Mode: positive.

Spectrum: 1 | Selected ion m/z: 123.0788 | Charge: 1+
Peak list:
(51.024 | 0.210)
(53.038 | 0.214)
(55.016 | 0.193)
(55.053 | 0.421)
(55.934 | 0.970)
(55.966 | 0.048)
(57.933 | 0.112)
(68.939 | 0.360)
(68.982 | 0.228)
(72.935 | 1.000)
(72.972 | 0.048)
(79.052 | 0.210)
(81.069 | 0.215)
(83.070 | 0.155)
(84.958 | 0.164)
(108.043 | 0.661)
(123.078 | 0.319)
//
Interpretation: Best ion formula, uncertain: C8H11O+. A better scan would help confirm this. Some main peaks are unassigned, so the spectrum may be mixed. Retention 23.9 min.

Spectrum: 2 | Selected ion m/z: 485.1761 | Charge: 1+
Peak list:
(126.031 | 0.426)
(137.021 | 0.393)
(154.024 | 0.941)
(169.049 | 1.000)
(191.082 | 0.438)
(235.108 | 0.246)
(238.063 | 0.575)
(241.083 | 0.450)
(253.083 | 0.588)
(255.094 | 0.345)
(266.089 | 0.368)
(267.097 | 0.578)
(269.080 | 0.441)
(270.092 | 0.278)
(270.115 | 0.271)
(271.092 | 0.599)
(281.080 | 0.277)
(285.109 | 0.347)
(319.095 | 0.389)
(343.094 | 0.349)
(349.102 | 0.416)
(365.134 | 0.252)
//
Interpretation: Best ion formula, uncertain: C26H29O9+. (p = 0.52). Retention 24.0 min.
Fragment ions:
- 137.021 = C7H5O3+
- 154.024 = C7H6O4+•
- 169.049 = C8H9O4+
- 235.108 = C17H15O+
- 241.083 = C15H13O3+
- 253.083 = C16H13O3+
- 269.080 = C16H13O4+
- 281.080 = C17H13O4+
- 285.109 = C17H17O4+
- 319.095 = C20H15O4+ (C6H14O5 lost)
- 349.102 = C21H17O5+ (C5H12O4 lost)
- 365.134 = C22H21O5+ (C4H8O4 lost)

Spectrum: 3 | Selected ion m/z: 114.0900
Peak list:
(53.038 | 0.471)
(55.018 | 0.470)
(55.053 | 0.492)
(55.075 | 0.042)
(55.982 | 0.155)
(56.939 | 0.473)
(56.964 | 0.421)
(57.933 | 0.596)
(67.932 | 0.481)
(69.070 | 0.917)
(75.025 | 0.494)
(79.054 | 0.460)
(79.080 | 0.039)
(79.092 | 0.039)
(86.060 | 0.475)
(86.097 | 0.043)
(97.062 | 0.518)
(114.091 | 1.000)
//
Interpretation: C6H12NO+; most likely C6H11NO as [M+H]+. No structure assigned. (p = 0.89). Retention 24.0 min.
Fragment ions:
- 53.038 = C4H5+ (C2H7NO lost)
- 55.018 = C3H3O+ (C3H9N lost)
- 55.053 = C4H7+ (C2H5NO lost)
- 69.070 = C5H9+ (CH3NO lost)
- 79.054 = C6H7+ (H2O + NH3 lost)
- 86.060 = C4H8NO+ (C2H4 lost)
- 114.091 = C6H12NO+ (precursor)
Ranked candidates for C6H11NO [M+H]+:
- 17% Caprolactam, OC1=NCCCCC1
- 3% Cyclohexanone oxime, ON=C1CCCCC1
- 80% something else

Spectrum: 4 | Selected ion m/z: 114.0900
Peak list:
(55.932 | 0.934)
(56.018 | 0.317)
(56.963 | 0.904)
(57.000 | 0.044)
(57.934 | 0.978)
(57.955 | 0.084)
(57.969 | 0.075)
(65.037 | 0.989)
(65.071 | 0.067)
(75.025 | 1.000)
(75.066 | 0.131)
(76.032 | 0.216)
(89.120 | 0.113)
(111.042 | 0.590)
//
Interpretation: Ion formula C6H12NO+; adduct and structure open. A better scan would help confirm this. Some main peaks are unassigned, so the spectrum may be mixed. Retention 24.0 min.

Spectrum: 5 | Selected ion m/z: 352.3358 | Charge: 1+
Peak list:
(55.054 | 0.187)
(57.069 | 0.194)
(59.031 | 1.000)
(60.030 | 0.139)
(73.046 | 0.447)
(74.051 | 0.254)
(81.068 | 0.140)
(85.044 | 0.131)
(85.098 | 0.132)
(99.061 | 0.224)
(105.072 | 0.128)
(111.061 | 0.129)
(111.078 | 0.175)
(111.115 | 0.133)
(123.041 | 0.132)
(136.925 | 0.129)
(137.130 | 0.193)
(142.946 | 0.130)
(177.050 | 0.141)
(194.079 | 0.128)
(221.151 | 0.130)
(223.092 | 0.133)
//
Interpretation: Small ions: 57.069 C4H9+, 55.054 C4H7+. Retention 24.0 min.

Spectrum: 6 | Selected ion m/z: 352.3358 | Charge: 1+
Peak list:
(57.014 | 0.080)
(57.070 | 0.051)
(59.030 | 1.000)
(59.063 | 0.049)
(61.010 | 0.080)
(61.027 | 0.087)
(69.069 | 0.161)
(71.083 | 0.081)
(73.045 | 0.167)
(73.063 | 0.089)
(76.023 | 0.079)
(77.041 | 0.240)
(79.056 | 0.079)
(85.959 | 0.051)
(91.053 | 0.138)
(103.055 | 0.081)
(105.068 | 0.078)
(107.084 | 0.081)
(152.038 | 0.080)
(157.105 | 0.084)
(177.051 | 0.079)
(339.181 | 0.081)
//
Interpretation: Small ions: 107.084 C8H11+, 105.068 C8H9+, 91.053 C7H7+, 69.069 C5H9+, 61.027 C2H5O2+, 57.070 C4H9+. Retention 24.0 min.

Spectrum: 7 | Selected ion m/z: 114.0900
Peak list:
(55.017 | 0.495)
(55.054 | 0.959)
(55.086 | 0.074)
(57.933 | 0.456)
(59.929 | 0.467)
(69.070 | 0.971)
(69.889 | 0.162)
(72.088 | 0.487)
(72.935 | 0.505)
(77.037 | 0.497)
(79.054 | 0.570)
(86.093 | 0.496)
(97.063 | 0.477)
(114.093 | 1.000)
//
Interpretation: Neutral losses: NH3 to 97.063, H2O + NH3 to 79.054, C3H9N to 55.017. Small ions: 55.054 C4H7+, 55.017 C3H3O+. Retention 24.1 min.

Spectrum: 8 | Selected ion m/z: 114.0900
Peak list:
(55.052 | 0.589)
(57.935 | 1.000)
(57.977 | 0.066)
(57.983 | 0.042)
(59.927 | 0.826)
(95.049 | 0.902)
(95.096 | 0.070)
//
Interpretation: Best ion formula, uncertain: C6H12NO+. Some main peaks are unassigned, so the spectrum may be mixed. Retention 24.1 min.

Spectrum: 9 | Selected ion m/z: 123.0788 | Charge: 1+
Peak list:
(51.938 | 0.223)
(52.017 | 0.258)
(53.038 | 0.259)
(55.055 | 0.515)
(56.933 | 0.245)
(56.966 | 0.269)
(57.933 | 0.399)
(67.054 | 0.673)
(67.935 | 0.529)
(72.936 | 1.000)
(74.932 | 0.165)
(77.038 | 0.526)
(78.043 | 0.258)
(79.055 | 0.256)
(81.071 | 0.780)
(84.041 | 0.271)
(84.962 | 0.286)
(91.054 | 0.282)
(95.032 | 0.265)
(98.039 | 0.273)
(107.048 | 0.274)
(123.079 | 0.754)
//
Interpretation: Best ion formula, uncertain: C8H11O+. A better scan would help confirm this. Some main peaks are unassigned, so the spectrum may be mixed. Retention 24.1 min.

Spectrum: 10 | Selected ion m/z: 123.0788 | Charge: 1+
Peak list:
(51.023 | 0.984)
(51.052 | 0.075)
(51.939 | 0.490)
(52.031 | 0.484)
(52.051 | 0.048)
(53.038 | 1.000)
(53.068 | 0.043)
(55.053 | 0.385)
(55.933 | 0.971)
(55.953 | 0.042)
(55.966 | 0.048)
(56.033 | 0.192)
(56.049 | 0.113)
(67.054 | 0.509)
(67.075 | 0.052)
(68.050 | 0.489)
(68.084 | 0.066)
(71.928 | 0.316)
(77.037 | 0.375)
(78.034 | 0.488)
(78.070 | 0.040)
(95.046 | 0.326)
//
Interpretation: Best ion formula, uncertain: C8H11O+. Some main peaks are unassigned, so the spectrum may be mixed. Retention 24.1 min.

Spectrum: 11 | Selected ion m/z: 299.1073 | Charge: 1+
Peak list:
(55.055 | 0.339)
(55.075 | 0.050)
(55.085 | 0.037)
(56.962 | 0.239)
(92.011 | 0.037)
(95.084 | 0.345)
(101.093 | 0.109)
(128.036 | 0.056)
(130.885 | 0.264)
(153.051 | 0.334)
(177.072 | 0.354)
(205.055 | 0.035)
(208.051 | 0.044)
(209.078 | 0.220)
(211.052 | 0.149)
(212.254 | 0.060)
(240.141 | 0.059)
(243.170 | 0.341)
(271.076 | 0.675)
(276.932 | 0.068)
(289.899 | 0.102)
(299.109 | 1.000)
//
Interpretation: Best ion formula, uncertain: C12H20NaO7+. A better scan would help confirm this. Retention 24.2 min.

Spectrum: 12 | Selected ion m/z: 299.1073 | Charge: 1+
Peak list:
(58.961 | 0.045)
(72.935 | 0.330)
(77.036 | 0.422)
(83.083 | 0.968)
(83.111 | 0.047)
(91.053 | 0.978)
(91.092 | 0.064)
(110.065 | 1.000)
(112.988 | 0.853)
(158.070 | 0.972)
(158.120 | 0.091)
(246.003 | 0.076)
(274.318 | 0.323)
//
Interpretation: Best ion formula, uncertain: C12H20NaO7+. A better scan would help confirm this. Retention 24.2 min.

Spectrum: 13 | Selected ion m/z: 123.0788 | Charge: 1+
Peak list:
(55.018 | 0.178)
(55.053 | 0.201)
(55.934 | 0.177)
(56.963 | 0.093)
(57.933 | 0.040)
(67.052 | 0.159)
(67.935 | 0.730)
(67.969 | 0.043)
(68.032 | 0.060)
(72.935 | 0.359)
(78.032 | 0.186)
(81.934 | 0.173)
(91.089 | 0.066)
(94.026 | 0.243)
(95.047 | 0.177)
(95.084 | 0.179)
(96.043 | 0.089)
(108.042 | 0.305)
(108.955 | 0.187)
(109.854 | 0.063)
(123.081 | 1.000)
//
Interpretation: Best ion formula, uncertain: C8H11O+. A better scan would help confirm this. Some main peaks are unassigned, so the spectrum may be mixed. Retention 24.2 min.

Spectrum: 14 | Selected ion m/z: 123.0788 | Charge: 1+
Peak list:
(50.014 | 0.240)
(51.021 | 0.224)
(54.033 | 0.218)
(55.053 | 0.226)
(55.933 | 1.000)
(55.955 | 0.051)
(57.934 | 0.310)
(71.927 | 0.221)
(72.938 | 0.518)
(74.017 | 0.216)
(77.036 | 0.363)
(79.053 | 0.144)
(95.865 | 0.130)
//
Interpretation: Best ion formula, uncertain: C8H11O+. A better scan would help confirm this. Some main peaks are unassigned, so the spectrum may be mixed. Retention 24.2 min.

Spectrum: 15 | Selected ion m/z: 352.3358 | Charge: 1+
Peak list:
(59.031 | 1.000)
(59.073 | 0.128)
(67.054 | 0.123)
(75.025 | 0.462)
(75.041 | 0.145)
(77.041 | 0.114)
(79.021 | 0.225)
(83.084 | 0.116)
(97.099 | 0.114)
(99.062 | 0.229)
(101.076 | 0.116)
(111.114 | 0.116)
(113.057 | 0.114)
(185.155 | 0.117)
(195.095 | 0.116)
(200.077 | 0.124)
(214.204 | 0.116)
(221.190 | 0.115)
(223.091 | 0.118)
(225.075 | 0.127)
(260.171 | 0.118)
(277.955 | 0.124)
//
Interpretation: Small ions: 83.084 C6H11+, 67.054 C5H7+. Retention 24.2 min.

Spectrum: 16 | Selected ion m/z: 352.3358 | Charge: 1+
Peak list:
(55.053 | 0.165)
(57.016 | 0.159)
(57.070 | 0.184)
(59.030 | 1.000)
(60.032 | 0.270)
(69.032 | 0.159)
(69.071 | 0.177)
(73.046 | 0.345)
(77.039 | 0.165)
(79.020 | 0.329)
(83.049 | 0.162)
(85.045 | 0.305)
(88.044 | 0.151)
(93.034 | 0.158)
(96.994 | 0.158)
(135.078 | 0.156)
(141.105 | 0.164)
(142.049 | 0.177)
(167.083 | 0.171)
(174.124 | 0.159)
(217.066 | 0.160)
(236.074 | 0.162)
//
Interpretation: Small ions: 142.049 C6H8NO3+, 93.034 C6H5O+, 83.049 C5H7O+, 57.070 C4H9+, 55.053 C4H7+. Retention 24.2 min.

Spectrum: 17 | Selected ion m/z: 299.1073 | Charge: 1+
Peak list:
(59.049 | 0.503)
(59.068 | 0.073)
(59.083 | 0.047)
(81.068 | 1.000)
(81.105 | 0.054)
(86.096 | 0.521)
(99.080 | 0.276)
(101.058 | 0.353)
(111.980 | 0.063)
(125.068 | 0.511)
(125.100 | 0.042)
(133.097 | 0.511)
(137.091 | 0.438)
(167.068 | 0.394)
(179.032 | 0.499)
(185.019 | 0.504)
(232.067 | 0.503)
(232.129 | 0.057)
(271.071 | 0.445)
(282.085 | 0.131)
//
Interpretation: Small ions: 86.096 C5H12N+, 59.049 C3H7O+. Possible markers: 86.096 (leucine or isoleucine immonium). Retention 24.2 min.

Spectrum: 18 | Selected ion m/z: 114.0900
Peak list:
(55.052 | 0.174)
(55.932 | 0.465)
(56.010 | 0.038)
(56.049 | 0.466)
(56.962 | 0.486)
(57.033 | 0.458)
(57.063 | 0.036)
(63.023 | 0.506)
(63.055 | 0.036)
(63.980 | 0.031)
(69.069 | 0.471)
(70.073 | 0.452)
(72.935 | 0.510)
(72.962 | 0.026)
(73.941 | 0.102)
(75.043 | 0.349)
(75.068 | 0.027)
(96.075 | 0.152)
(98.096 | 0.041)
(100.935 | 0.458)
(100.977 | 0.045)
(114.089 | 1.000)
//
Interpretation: Neutral losses: CH3NO to 69.069. Small ions: 98.096 C6H12N+, 69.069 C5H9+, 57.033 C3H5O+, 56.049 C3H6N+. Retention 24.3 min.

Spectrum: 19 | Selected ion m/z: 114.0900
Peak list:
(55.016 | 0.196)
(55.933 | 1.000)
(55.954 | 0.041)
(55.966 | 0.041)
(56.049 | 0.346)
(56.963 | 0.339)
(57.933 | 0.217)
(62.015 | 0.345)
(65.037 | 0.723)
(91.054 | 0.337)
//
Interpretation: Best ion formula, uncertain: C6H12NO+. Some main peaks are unassigned, so the spectrum may be mixed. Retention 24.3 min.

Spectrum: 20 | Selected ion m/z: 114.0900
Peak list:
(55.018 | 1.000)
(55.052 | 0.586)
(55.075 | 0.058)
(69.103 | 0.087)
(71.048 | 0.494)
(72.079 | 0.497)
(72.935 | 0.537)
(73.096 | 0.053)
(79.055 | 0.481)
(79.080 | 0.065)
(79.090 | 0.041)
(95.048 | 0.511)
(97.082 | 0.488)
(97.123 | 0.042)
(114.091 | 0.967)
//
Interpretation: C6H12NO+; most likely C6H11NO as [M+H]+. No structure assigned. Retention 24.3 min.

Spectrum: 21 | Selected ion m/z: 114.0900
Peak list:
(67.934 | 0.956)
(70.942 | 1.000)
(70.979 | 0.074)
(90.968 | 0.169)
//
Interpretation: Best ion formula, uncertain: C6H12NO+. A better scan would help confirm this. Some main peaks are unassigned, so the spectrum may be mixed. Retention 24.3 min.

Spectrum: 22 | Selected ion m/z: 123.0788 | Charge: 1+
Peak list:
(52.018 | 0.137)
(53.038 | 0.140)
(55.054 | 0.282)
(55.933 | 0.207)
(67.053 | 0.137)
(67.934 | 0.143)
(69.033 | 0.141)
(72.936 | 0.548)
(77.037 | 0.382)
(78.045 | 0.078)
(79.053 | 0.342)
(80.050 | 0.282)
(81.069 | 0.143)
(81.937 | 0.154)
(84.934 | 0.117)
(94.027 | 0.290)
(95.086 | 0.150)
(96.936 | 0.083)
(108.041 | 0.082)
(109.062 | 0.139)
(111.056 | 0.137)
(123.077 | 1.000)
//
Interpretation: Neutral losses: C2H2O to 81.069, C2H6O to 77.037. Small ions: 81.069 C6H9+, 80.050 C5H6N+, 55.054 C4H7+, 53.038 C4H5+, 52.018 C3H2N+. Retention 24.3 min.

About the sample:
Source: Brachypodium distachyon
MS platform: 6520 Quadrupole Time-of-Flight LC/MS
Sample metadata: material: plant growth solution; strain: Bd21 and SBW25
Dataset: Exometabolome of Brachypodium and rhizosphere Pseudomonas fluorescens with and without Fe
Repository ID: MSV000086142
